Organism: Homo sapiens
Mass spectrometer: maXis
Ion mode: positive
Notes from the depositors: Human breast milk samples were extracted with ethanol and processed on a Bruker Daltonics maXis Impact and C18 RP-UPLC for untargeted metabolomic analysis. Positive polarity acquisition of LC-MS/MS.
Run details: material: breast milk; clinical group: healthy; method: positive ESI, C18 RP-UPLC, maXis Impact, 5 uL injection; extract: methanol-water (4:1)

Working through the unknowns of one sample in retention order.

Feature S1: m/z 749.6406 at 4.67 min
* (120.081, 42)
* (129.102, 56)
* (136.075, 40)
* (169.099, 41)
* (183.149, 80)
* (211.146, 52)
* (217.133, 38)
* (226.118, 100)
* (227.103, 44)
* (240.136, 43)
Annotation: Low-mass fragments fit 120.081 C8H10N+. Commonly read as 120.081 (phenylalanine immonium), though other structures fit. No formula scored well. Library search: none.

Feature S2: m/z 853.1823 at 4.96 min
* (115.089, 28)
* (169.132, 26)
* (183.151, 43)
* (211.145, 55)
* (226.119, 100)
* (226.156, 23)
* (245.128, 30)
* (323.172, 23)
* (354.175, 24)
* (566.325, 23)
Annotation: No formula scored well. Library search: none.

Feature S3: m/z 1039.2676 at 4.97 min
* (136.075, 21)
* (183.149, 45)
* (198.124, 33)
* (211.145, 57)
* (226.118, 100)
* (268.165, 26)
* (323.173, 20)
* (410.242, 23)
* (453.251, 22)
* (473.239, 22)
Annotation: No formula scored well. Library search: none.
